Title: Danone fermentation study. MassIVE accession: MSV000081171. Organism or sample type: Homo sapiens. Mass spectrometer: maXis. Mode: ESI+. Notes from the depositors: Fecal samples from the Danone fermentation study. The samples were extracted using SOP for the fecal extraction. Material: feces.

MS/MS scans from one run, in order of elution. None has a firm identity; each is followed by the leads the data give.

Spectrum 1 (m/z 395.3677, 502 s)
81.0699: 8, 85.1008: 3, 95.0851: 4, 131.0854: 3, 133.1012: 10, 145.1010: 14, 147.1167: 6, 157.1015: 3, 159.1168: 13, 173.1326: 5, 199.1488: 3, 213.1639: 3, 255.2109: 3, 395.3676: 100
Tentative composition C29H47+. Likely class: Steroids and steroid derivatives.
Chance of each structure: Ikshusterol, CCC(CCC(C)C1CCC2C3C(O)C=C4CC(O)CCC4(C)C3CCC12C)C(C)C as [M+H-2H2O]+, p=0.19; Stigmast-4-ene-3,6-diol, CCC(CCC(C)C1CCC2C3CC(O)C4=CC(O)CCC4(C)C3CCC12C)C(C)C as [M+H-2H2O]+, p=0.04; CCC(CCC(C)C1CCC2C3C=CC4=CC=CCC4(C)C3CCC12C)C(C)C as [M+H]+, p=0.04; other, p=0.73
Assigned peaks: 395.3676 = precursor; 255.2109 = C19H27+; 213.1639 = C16H21+; 199.1488 = C15H19+; 173.1326 = C13H17+; 159.1168 = C12H15+; 157.1015 = C12H13+; 147.1167 = C11H15+; 145.1010 = C11H13+; 133.1012 = C10H13+; 131.0854 = C10H11+; 95.0851 = C7H11+; 85.1008 = C6H13+; 81.0699 = C6H9+

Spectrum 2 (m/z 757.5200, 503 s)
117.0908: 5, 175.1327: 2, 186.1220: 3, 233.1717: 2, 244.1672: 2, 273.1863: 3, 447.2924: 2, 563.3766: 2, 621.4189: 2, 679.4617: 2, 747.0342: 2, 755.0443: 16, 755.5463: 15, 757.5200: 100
Tentative composition C41H75NO9P+. What was isolated is the M+1 isotope of that ion.

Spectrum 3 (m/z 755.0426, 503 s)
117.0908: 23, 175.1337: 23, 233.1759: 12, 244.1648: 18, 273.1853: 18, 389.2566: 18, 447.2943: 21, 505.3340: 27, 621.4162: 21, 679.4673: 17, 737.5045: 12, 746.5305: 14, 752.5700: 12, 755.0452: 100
Low-mass fragments fit 117.0908 C6H13O2+. No formula scored well. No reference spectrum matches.

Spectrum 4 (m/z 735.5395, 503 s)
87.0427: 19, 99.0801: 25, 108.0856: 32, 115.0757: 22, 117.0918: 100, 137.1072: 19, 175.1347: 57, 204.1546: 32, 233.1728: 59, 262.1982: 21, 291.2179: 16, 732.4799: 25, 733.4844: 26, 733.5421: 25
Low-mass fragments fit 137.1072 C8H13N2+, 115.0757 C6H11O2+, 99.0801 C6H11O+. No formula scored well. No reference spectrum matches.

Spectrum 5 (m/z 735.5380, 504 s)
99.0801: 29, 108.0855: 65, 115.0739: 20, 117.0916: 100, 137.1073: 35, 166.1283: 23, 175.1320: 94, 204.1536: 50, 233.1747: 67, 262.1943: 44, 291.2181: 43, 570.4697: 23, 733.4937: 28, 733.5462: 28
Low-mass fragments fit 137.1073 C8H13N2+, 99.0801 C6H11O+. No formula scored well. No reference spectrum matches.

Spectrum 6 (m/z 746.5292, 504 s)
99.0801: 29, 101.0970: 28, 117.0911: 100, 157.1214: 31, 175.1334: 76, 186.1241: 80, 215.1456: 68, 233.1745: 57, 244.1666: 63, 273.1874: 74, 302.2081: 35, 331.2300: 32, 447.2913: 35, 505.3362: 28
Low-mass fragments fit 117.0911 C6H13O2+, 99.0801 C6H11O+. No formula scored well. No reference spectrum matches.

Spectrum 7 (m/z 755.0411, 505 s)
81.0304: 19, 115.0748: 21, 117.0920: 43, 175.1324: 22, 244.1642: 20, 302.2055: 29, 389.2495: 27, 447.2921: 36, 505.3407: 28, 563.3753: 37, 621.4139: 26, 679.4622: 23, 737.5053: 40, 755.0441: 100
Low-mass fragments fit 115.0748 C6H11O2+. No formula scored well. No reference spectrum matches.

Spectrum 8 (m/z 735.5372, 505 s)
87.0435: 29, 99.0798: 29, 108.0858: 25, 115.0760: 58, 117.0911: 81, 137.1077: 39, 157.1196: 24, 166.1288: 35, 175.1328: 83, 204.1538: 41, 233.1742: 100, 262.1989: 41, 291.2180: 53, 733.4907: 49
Low-mass fragments fit 117.0911 C6H13O2+, 87.0435 C4H7O2+. No formula scored well. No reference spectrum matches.

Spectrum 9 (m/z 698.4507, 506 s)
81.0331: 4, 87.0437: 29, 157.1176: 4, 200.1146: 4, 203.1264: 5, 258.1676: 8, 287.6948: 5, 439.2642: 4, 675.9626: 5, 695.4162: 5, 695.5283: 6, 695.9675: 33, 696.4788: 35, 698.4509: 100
Low-mass fragments fit 87.0437 C4H7O2+, 81.0331 C5H5O+. No formula scored well. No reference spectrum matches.

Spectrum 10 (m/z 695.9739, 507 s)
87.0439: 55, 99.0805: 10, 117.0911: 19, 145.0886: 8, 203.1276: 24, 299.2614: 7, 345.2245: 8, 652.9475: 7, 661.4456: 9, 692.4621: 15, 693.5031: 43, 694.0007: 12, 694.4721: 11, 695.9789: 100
Low-mass fragments fit 117.0911 C6H13O2+, 99.0805 C6H11O+, 87.0439 C4H7O2+. No formula scored well. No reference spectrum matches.

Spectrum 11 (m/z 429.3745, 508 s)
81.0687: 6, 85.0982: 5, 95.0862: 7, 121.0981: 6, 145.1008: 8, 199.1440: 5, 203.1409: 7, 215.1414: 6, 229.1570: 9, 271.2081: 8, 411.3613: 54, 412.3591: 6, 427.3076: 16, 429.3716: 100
Composition C29H49O2+; not identified further. This scan alone may not settle the call.
Assigned peaks: 429.3716 = precursor; 411.3613 = C29H47O+; 145.1008 = C11H13+; 95.0862 = C7H11+

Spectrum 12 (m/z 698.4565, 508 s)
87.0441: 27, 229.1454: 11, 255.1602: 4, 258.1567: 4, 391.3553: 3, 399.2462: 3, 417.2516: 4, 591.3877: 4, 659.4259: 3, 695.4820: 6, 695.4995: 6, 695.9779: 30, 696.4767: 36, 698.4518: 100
Low-mass fragments fit 87.0441 C4H7O2+. No formula scored well. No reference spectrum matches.

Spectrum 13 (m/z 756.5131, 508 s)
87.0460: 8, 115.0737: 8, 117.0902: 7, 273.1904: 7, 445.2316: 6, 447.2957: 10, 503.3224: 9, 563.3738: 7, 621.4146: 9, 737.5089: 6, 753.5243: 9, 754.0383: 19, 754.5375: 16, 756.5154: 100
Tentative composition C41H71N3NaO8+. This ion alone may not settle the call.
Assigned peaks: 756.5154 = precursor; 621.4146 = C39H57O6+; 447.2957 = C23H43O8+; 117.0902 = C6H13O2+

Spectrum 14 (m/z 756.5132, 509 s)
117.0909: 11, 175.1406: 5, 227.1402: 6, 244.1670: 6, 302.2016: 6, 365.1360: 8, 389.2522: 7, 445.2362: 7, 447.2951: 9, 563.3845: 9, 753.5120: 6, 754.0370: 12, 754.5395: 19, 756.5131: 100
Tentative composition C41H71N3NaO8+. This ion alone may not settle the call.
Assigned peaks: 756.5131 = precursor; 447.2951 = C23H43O8+; 389.2522 = C20H37O7+; 302.2016 = C23H26+•; 244.1670 = C14H23NNaO+; 227.1402 = C14H20NaO+; 117.0909 = C6H13O2+

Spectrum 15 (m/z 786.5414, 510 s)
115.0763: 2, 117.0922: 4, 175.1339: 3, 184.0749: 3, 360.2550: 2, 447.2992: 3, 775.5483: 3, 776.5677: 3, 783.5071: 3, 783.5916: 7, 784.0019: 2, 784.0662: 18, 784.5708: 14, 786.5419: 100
Tentative composition C46H77NO7P+. This scan alone may not settle the call.

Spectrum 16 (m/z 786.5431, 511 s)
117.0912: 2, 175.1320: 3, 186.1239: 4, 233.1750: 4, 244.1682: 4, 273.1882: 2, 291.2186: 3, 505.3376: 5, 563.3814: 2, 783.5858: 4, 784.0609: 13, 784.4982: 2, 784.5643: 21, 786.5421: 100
Tentative composition C46H77NO7P+. This scan alone may not settle the call.

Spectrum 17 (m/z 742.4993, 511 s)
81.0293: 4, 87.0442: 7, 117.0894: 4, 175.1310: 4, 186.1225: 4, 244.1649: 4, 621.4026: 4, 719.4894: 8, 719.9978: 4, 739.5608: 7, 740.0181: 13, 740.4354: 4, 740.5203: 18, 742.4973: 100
Low-mass fragments fit 87.0442 C4H7O2+. No formula scored well. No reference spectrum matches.

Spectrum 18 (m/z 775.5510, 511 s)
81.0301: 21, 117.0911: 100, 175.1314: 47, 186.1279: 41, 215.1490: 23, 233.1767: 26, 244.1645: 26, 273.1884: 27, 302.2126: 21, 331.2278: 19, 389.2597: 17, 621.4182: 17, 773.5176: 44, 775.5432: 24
Low-mass fragments fit 117.0911 C6H13O2+. No formula scored well. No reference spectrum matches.

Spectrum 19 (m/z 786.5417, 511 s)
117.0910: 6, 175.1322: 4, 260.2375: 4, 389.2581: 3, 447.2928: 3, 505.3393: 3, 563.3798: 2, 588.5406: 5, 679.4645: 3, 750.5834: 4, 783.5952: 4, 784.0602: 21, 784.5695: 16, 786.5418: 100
Tentative composition C46H77NO7P+. This scan alone may not settle the call.

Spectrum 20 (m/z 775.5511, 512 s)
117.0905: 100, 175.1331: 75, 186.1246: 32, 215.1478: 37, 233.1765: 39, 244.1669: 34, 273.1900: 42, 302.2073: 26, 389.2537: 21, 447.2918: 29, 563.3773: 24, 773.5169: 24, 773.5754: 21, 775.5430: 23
Low-mass fragments fit 117.0905 C6H13O2+. No formula scored well. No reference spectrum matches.

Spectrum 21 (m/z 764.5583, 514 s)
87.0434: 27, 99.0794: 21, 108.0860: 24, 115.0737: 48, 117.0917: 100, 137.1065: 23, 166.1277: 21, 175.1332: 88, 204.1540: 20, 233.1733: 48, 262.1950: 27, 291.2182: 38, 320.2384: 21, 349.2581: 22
Tentative composition C44H79NO7P+. This scan alone may not settle the call.

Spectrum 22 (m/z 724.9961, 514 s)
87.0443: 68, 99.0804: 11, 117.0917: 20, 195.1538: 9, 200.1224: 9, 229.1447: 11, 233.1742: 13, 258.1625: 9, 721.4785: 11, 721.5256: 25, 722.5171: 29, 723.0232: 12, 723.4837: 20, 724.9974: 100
Low-mass fragments fit 99.0804 C6H11O+, 87.0443 C4H7O2+. No formula scored well. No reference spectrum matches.

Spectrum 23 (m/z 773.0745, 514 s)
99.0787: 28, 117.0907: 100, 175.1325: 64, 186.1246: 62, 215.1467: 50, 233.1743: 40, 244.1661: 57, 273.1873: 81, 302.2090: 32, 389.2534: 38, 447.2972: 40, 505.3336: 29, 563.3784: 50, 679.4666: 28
Low-mass fragments fit 117.0907 C6H13O2+. No formula scored well. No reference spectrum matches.

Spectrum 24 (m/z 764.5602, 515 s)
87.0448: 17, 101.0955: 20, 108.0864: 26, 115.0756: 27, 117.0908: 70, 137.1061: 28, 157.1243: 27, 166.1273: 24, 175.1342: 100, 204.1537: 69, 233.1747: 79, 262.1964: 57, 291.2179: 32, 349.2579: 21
Tentative composition C44H79NO7P+. This scan alone may not settle the call.

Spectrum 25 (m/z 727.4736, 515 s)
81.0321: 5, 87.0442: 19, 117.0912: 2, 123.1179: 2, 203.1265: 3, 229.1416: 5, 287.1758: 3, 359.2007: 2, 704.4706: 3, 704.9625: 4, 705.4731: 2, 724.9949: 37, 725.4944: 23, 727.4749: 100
Low-mass fragments fit 117.0912 C6H13O2+, 87.0442 C4H7O2+. No formula scored well. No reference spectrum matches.

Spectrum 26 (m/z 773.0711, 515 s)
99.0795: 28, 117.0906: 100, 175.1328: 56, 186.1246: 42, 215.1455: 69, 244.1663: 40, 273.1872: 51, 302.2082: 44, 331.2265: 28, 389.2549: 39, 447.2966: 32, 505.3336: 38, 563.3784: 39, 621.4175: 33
Low-mass fragments fit 117.0906 C6H13O2+. No formula scored well. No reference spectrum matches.

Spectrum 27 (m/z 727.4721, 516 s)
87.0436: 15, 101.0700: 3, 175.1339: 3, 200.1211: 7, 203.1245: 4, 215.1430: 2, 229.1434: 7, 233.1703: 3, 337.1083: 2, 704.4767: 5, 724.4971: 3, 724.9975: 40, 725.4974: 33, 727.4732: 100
Low-mass fragments fit 87.0436 C4H7O2+. No formula scored well. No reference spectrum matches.

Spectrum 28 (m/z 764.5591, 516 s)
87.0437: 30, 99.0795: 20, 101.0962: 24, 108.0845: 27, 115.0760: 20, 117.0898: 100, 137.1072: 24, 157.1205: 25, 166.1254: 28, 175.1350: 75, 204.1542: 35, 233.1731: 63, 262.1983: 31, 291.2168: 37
Tentative composition C44H79NO7P+. This scan alone may not settle the call.

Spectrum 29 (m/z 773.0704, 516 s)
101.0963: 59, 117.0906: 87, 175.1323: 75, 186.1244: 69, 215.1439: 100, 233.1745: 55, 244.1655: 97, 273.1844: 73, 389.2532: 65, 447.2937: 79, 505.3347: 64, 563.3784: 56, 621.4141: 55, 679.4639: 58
Low-mass fragments fit 117.0906 C6H13O2+, 101.0963 C6H13O+. No formula scored well. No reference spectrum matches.
